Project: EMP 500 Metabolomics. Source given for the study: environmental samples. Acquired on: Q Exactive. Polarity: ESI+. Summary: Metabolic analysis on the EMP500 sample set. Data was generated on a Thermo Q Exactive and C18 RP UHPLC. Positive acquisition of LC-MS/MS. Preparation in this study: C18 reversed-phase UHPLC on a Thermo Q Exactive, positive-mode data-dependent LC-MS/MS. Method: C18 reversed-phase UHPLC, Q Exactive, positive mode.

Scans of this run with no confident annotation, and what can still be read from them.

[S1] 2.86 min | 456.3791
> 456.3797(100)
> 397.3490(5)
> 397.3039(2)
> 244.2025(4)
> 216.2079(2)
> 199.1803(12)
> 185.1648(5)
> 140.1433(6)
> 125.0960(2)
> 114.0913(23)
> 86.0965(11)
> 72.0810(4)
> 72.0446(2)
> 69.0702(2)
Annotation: By mass alone: 140.1433 C9H18N+, 114.0913 C6H12NO+, 86.0965 C5H12N+, 72.0810 C4H10N+, 72.0446 C3H6NO+, 69.0702 C5H9+. Commonly read as 86.0965 (leucine or isoleucine immonium), though other structures fit. Formula candidates: C25H50N3O4+ (91% of fragment height). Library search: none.

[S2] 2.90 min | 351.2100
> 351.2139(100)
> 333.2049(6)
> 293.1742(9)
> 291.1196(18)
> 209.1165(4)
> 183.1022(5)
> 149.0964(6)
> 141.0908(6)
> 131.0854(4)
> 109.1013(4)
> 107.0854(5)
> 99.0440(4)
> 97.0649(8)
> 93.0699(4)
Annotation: By mass alone: 149.0964 C10H13O+, 131.0854 C10H11+, 109.1013 C8H13+, 107.0854 C8H11+, 99.0440 C5H7O2+, 97.0649 C6H9O+, 93.0699 C7H9+. No confident formula. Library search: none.

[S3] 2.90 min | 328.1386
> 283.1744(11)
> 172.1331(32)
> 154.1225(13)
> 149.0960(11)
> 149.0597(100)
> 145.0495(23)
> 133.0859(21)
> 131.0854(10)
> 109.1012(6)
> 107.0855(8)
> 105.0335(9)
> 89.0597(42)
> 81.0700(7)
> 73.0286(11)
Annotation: Tentative composition C15H22NO7+. Estimated probability 0.83.
Annotated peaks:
  m/z 73.0286 C3H5O2+
  m/z 81.0700 C6H9+
  m/z 89.0597 C4H9O2+
  m/z 105.0335 C7H5O+
  m/z 107.0855 C8H11+
  m/z 109.1012 C8H13+
  m/z 131.0854 C10H11+
  m/z 133.0859 C6H13O3+
  m/z 145.0495 C6H9O4+
  m/z 149.0597 C9H9O2+
  m/z 149.0960 C10H13O+
  m/z 154.1225 C9H16NO+
  m/z 172.1331 C9H18NO2+

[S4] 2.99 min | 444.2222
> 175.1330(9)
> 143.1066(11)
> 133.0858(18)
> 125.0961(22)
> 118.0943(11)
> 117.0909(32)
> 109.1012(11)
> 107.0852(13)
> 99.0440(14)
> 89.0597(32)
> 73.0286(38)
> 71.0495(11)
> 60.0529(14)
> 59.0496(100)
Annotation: Formula candidates: C21H34NO9+ (91% of fragment height). Top candidate: [M+NH4]+ of C21H30O9. Assuming C21H34NO9+: fragment formulas: 175.1330 C9H19O3+, 143.1066 C8H15O2+, 133.0858 C6H13O3+, 125.0961 C8H13O+, 117.0909 C6H13O2+, 109.1012 C8H13+, 107.0852 C8H11+, 99.0440 C5H7O2+, 89.0597 C4H9O2+, 73.0286 C3H5O2+, 71.0495 C4H7O+, 59.0496 C3H7O+. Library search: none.

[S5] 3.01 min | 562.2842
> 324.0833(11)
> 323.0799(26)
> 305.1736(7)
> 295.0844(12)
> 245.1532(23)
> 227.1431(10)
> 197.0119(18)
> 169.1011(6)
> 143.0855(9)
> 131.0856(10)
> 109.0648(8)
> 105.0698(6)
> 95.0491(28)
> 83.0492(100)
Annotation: By mass alone: 169.1011 C13H13+, 143.0855 C11H11+, 131.0856 C10H11+, 109.0648 C7H9O+, 105.0698 C8H9+, 95.0491 C6H7O+, 83.0492 C5H7O+. No confident formula. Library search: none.

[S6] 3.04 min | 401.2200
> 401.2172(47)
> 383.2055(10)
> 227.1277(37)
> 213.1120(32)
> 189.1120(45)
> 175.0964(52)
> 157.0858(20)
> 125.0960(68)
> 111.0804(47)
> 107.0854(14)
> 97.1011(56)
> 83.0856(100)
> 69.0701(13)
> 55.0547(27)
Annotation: By mass alone: 157.0858 C8H13O3+, 125.0960 C8H13O+, 111.0804 C7H11O+, 107.0854 C8H11+, 97.1011 C7H13+, 83.0856 C6H11+, 69.0701 C5H9+, 55.0547 C4H7+. No confident formula. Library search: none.

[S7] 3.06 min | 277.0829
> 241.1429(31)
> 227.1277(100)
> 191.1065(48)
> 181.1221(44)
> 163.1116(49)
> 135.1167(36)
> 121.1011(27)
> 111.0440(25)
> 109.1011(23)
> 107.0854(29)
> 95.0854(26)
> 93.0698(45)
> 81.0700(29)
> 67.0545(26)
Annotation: Tentative composition C16H14NaO3+. This ion alone may not settle the call.

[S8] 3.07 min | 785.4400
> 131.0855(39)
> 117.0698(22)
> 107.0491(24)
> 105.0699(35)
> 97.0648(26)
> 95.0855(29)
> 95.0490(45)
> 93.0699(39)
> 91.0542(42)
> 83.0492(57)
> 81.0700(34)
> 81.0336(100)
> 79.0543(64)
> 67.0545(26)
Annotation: By mass alone: 131.0855 C10H11+, 117.0698 C9H9+, 107.0491 C7H7O+, 105.0699 C8H9+, 97.0648 C6H9O+, 95.0855 C7H11+, 95.0490 C6H7O+, 93.0699 C7H9+, 91.0542 C7H7+, 83.0492 C5H7O+, 81.0700 C6H9+, 81.0336 C5H5O+, 79.0543 C6H7+, 67.0545 C5H7+. Commonly read as 91.0542 (benzyl or tropylium), though other structures fit. No confident formula. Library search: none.

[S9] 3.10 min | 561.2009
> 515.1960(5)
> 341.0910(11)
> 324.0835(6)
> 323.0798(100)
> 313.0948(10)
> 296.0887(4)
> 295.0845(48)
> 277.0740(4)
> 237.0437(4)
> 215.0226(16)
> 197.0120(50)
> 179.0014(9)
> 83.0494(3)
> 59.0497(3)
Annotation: Formula candidates: C26H33N4O8S+ (100% of fragment height). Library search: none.

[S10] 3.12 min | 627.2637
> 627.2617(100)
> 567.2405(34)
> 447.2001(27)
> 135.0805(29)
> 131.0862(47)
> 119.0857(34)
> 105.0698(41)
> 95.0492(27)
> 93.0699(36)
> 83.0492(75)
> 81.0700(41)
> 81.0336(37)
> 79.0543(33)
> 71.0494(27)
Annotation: Neutral losses: C6H12O6 to 447.2001. Formula candidates: C30H43O14+ (100% of fragment height). Top candidate: [M+H]+ of C30H42O14. Assuming C30H43O14+: main product ions: 567.2405 C28H39O12+, 447.2001 C24H31O8+, 135.0805 C9H11O+, 131.0862 C10H11+, 119.0857 C9H11+, 105.0698 C8H9+, 95.0492 C6H7O+, 93.0699 C7H9+, 83.0492 C5H7O+, 81.0700 C6H9+, 81.0336 C5H5O+, 79.0543 C6H7+, 71.0494 C4H7O+. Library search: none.

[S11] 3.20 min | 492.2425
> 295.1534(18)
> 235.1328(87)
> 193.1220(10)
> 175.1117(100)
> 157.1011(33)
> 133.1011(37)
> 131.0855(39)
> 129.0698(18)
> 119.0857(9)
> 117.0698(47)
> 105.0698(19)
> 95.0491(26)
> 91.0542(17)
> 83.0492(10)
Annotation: C22H38NO11+; most likely C22H34O11 as [M+NH4]+. No structure assigned. Estimated probability 0.87.
Annotated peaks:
  m/z 83.0492 C5H7O+
  m/z 91.0542 C7H7+
  m/z 95.0491 C6H7O+
  m/z 105.0698 C8H9+
  m/z 117.0698 C9H9+
  m/z 119.0857 C9H11+
  m/z 129.0698 C10H9+
  m/z 131.0855 C10H11+
  m/z 133.1011 C10H13+
  m/z 157.1011 C12H13+
  m/z 175.1117 C12H15O+
  m/z 193.1220 C12H17O2+
  m/z 235.1328 C14H19O3+
  m/z 295.1534 C16H23O5+

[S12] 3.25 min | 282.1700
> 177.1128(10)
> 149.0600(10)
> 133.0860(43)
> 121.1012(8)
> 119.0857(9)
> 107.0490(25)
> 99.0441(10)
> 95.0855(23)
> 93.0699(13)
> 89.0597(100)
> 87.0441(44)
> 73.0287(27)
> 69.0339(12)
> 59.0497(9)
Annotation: C15H24NO4+; most likely C15H20O4 as [M+NH4]+. No structure assigned. Estimated probability 0.73.
Annotated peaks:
  m/z 59.0497 C3H7O+
  m/z 69.0339 C4H5O+
  m/z 73.0287 C3H5O2+
  m/z 87.0441 C4H7O2+
  m/z 93.0699 C7H9+
  m/z 95.0855 C7H11+
  m/z 99.0441 C5H7O2+
  m/z 107.0490 C7H7O+
  m/z 119.0857 C9H11+
  m/z 121.1012 C9H13+
  m/z 149.0600 C9H9O2+

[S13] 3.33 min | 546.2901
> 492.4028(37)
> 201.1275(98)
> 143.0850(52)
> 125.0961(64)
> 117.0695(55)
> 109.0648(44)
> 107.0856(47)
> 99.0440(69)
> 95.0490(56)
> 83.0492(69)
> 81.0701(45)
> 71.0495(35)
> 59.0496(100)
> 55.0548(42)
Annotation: Tentative composition C24H45NNaO11+. This ion alone may not settle the call. Estimated probability 0.51.
Annotated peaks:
  m/z 55.0548 C4H7+
  m/z 59.0496 C3H7O+
  m/z 71.0495 C4H7O+
  m/z 81.0701 C6H9+
  m/z 83.0492 C5H7O+
  m/z 95.0490 C6H7O+
  m/z 99.0440 C5H7O2+
  m/z 107.0856 C8H11+
  m/z 109.0648 C7H9O+
  m/z 117.0695 C9H9+
  m/z 125.0961 C8H13O+
  m/z 143.0850 C11H11+
  m/z 201.1275 C14H17O+

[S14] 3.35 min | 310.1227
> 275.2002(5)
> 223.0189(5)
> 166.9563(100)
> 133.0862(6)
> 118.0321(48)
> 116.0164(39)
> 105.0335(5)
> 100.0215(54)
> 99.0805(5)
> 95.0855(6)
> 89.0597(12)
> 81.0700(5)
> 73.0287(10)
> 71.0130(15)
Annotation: By mass alone: 95.0855 C7H11+, 89.0597 C4H9O2+, 81.0700 C6H9+, 73.0287 C3H5O2+, 71.0130 C3H3O2+. No confident formula. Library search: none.

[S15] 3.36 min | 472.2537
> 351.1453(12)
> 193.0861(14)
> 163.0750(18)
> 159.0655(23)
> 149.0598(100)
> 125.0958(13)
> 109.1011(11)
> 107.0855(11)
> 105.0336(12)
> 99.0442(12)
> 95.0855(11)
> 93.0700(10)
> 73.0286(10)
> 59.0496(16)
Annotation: Formula candidates: C23H38NO9+ (95% of fragment height). Top candidate: [M+NH4]+ of C23H34O9. Assuming C23H38NO9+: peaks explained: 193.0861 C11H13O3+, 163.0750 C10H11O2+, 159.0655 C7H11O4+, 149.0598 C9H9O2+, 125.0958 C8H13O+, 109.1011 C8H13+, 107.0855 C8H11+, 105.0336 C7H5O+, 99.0442 C5H7O2+, 95.0855 C7H11+, 93.0700 C7H9+, 73.0286 C3H5O2+, 59.0496 C3H7O+. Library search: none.

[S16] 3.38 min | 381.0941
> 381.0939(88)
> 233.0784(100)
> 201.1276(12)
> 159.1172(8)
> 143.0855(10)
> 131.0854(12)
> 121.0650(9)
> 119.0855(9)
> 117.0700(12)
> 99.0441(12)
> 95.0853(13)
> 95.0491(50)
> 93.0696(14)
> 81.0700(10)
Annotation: Formula candidates: C14H22O10P+ (93% of fragment height); C19H18NaO7+ (93% of fragment height). Assuming C14H22O10P+: assigned ions: 233.0784 C6H18O7P+, 201.1276 C14H17O+, 159.1172 C12H15+, 143.0855 C11H11+, 131.0854 C10H11+, 121.0650 C8H9O+, 119.0855 C9H11+, 117.0700 C9H9+, 99.0441 C5H7O2+, 95.0853 C7H11+, 95.0491 C6H7O+, 93.0696 C7H9+, 81.0700 C6H9+. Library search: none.

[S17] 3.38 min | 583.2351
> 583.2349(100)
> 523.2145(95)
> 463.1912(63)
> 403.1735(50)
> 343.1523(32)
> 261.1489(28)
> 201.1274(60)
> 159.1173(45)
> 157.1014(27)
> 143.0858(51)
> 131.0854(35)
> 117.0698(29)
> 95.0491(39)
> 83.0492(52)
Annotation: C26H40NaO13+; most likely C26H40O13 as [M+Na]+. No structure assigned. This ion alone may not settle the call. Estimated probability 0.77.
Annotated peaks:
  m/z 83.0492 C5H7O+
  m/z 95.0491 C6H7O+
  m/z 117.0698 C9H9+
  m/z 131.0854 C10H11+
  m/z 143.0858 C11H11+
  m/z 157.1014 C12H13+
  m/z 159.1173 C12H15+
  m/z 201.1274 C14H17O+
  m/z 261.1489 C16H21O3+
  m/z 343.1523 C18H24NaO5+
  m/z 403.1735 C20H28NaO7+
  m/z 523.2145 C24H36NaO11+ (C2H4O2 lost)
  m/z 583.2349 precursor

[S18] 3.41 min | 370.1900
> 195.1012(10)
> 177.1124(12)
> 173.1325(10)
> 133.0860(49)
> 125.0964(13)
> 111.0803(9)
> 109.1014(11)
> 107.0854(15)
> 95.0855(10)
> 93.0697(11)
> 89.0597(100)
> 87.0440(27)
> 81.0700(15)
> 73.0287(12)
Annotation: By mass alone: 173.1325 C13H17+, 133.0860 C6H13O3+, 125.0964 C8H13O+, 109.1014 C8H13+, 107.0854 C8H11+, 95.0855 C7H11+, 93.0697 C7H9+, 89.0597 C4H9O2+, 87.0440 C4H7O2+, 81.0700 C6H9+, 73.0287 C3H5O2+. Commonly read as 133.0860 (polyethylene glycol unit), 89.0597 (polyethylene glycol unit), though other structures fit. Formula candidates: C15H32NO7S+ (100% of fragment height). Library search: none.

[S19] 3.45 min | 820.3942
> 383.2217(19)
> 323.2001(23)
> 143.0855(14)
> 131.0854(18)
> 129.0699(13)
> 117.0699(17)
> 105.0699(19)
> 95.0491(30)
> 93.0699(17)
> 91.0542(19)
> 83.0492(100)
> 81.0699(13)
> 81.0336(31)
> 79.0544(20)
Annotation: By mass alone: 143.0855 C11H11+, 131.0854 C10H11+, 129.0699 C10H9+, 117.0699 C9H9+, 105.0699 C8H9+, 95.0491 C6H7O+, 93.0699 C7H9+, 91.0542 C7H7+, 83.0492 C5H7O+, 81.0699 C6H9+, 81.0336 C5H5O+, 79.0544 C6H7+. Commonly read as 91.0542 (benzyl or tropylium), though other structures fit. No confident formula. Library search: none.

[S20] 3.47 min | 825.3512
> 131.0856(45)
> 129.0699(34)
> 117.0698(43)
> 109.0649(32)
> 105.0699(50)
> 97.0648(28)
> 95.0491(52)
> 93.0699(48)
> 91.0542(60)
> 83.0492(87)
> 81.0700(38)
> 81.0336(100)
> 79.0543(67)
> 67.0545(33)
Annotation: By mass alone: 131.0856 C10H11+, 129.0699 C10H9+, 117.0698 C9H9+, 109.0649 C7H9O+, 105.0699 C8H9+, 97.0648 C6H9O+, 95.0491 C6H7O+, 93.0699 C7H9+, 91.0542 C7H7+, 83.0492 C5H7O+, 81.0700 C6H9+, 81.0336 C5H5O+, 79.0543 C6H7+, 67.0545 C5H7+. Commonly read as 91.0542 (benzyl or tropylium), though other structures fit. No confident formula. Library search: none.

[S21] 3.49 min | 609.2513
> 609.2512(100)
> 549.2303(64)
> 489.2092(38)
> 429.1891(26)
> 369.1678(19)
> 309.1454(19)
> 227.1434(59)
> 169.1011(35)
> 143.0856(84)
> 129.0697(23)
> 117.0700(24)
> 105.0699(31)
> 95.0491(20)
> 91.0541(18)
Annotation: C28H42NaO13+; most likely C28H42O13 as [M+Na]+. No structure assigned. Estimated probability 0.85.
Annotated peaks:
  m/z 91.0541 C7H7+
  m/z 95.0491 C6H7O+
  m/z 105.0699 C8H9+
  m/z 117.0700 C9H9+
  m/z 129.0697 C10H9+
  m/z 143.0856 C11H11+
  m/z 169.1011 C13H13+
  m/z 227.1434 C16H19O+
  m/z 309.1454 C18H22NaO3+
  m/z 369.1678 C20H26NaO5+
  m/z 429.1891 C22H30NaO7+
  m/z 489.2092 C24H34NaO9+
  m/z 549.2303 C26H38NaO11+ (C2H4O2 lost)
  m/z 609.2512 precursor

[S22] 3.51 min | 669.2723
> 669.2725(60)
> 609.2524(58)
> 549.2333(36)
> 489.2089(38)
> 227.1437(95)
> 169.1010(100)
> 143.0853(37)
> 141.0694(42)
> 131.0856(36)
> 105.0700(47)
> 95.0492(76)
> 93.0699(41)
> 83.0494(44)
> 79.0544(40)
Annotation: C30H46NaO15+; most likely C30H46O15 as [M+Na]+. No structure assigned. This ion alone may not settle the call. Estimated probability 0.82.
Annotated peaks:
  m/z 79.0544 C6H7+
  m/z 83.0494 C5H7O+
  m/z 93.0699 C7H9+
  m/z 95.0492 C6H7O+
  m/z 105.0700 C8H9+
  m/z 131.0856 C10H11+
  m/z 141.0694 C11H9+
  m/z 143.0853 C11H11+
  m/z 169.1010 C13H13+
  m/z 227.1437 C16H19O+
  m/z 489.2089 C24H34NaO9+
  m/z 609.2524 C28H42NaO13+ (C2H4O2 lost)
  m/z 669.2725 precursor

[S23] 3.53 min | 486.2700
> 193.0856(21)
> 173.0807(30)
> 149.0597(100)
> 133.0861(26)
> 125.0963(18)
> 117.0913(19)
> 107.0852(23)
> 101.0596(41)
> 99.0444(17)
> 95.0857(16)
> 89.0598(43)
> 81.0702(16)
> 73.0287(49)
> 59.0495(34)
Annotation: Formula candidates: C24H40NO9+ (96% of fragment height). Top candidate: [M+NH4]+ of C24H36O9. Assuming C24H40NO9+: fragment formulas: 193.0856 C11H13O3+, 173.0807 C8H13O4+, 149.0597 C9H9O2+, 133.0861 C6H13O3+, 125.0963 C8H13O+, 117.0913 C6H13O2+, 107.0852 C8H11+, 101.0596 C5H9O2+, 99.0444 C5H7O2+, 95.0857 C7H11+, 89.0598 C4H9O2+, 81.0702 C6H9+, 73.0287 C3H5O2+, 59.0495 C3H7O+. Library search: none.

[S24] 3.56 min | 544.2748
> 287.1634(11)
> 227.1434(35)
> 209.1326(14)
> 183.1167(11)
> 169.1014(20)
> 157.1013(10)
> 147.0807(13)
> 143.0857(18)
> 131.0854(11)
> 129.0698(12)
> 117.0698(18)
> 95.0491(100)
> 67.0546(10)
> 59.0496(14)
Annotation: Tentative composition C26H42NO11+. Estimated probability 0.81.
Annotated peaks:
  m/z 59.0496 C3H7O+
  m/z 67.0546 C5H7+
  m/z 95.0491 C6H7O+
  m/z 117.0698 C9H9+
  m/z 129.0698 C10H9+
  m/z 131.0854 C10H11+
  m/z 143.0857 C11H11+
  m/z 147.0807 C10H11O+
  m/z 157.1013 C12H13+
  m/z 169.1014 C13H13+
  m/z 183.1167 C14H15+
  m/z 209.1326 C16H17+
  m/z 227.1434 C16H19O+
  m/z 287.1634 C18H23O3+

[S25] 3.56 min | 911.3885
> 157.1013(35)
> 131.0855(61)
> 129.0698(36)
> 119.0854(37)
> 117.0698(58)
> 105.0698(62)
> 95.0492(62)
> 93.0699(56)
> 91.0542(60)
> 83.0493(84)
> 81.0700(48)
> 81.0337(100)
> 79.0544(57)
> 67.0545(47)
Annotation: Tentative composition C42H64NaO20+. This ion alone may not settle the call. Estimated probability 0.51.
Annotated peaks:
  m/z 67.0545 C5H7+
  m/z 79.0544 C6H7+
  m/z 81.0337 C5H5O+
  m/z 81.0700 C6H9+
  m/z 83.0493 C5H7O+
  m/z 91.0542 C7H7+
  m/z 93.0699 C7H9+
  m/z 95.0492 C6H7O+
  m/z 105.0698 C8H9+
  m/z 117.0698 C9H9+
  m/z 119.0854 C9H11+
  m/z 129.0698 C10H9+
  m/z 131.0855 C10H11+
  m/z 157.1013 C12H13+

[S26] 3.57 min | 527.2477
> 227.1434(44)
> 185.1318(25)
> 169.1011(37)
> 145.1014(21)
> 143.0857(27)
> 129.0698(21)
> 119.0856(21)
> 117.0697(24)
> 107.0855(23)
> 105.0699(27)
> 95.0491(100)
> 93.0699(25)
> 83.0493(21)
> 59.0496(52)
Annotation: C26H39O11+; most likely C26H38O11 as [M+H]+. No structure assigned. Estimated probability 0.87.
Annotated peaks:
  m/z 59.0496 C3H7O+
  m/z 83.0493 C5H7O+
  m/z 93.0699 C7H9+
  m/z 95.0491 C6H7O+
  m/z 105.0699 C8H9+
  m/z 107.0855 C8H11+
  m/z 117.0697 C9H9+
  m/z 119.0856 C9H11+
  m/z 129.0698 C10H9+
  m/z 143.0857 C11H11+
  m/z 145.1014 C11H13+
  m/z 169.1011 C13H13+
  m/z 185.1318 C14H17+
  m/z 227.1434 C16H19O+

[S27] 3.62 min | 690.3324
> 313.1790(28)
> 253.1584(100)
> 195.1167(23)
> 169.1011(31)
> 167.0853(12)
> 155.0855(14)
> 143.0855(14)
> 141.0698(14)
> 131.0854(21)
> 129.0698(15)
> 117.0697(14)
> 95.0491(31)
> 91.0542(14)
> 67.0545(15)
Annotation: C32H52NO15+; most likely C32H48O15 as [M+NH4]+. No structure assigned. Estimated probability 0.82.
Annotated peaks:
  m/z 67.0545 C5H7+
  m/z 91.0542 C7H7+
  m/z 95.0491 C6H7O+
  m/z 117.0697 C9H9+
  m/z 129.0698 C10H9+
  m/z 131.0854 C10H11+
  m/z 141.0698 C11H9+
  m/z 143.0855 C11H11+
  m/z 155.0855 C12H11+
  m/z 167.0853 C13H11+
  m/z 169.1011 C13H13+
  m/z 195.1167 C15H15+
  m/z 253.1584 C18H21O+
  m/z 313.1790 C20H25O3+

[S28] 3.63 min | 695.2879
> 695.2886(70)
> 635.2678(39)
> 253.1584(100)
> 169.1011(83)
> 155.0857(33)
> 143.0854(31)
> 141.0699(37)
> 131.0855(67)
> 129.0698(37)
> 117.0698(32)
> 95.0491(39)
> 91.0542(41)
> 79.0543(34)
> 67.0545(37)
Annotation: C32H48NaO15+; most likely C32H48O15 as [M+Na]+. No structure assigned. This ion alone may not settle the call. Estimated probability 0.76.
Annotated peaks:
  m/z 67.0545 C5H7+
  m/z 79.0543 C6H7+
  m/z 91.0542 C7H7+
  m/z 95.0491 C6H7O+
  m/z 117.0698 C9H9+
  m/z 129.0698 C10H9+
  m/z 131.0855 C10H11+
  m/z 141.0699 C11H9+
  m/z 143.0854 C11H11+
  m/z 155.0857 C12H11+
  m/z 169.1011 C13H13+
  m/z 253.1584 C18H21O+
  m/z 635.2678 C30H44NaO13+ (C2H4O2 lost)
  m/z 695.2886 precursor

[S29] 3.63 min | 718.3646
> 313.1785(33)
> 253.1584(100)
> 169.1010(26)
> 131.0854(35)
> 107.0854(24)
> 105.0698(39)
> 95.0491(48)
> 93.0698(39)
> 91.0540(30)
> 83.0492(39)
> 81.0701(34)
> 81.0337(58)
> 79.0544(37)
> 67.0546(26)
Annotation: Formula candidates: C34H56NO15+ (100% of fragment height). Top candidate: [M+NH4]+ of C34H52O15. Assuming C34H56NO15+: assigned ions: 313.1785 C20H25O3+, 253.1584 C18H21O+, 169.1010 C13H13+, 131.0854 C10H11+, 107.0854 C8H11+, 105.0698 C8H9+, 95.0491 C6H7O+, 93.0698 C7H9+, 91.0540 C7H7+, 83.0492 C5H7O+, 81.0701 C6H9+, 81.0337 C5H5O+, 79.0544 C6H7+, 67.0546 C5H7+. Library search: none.
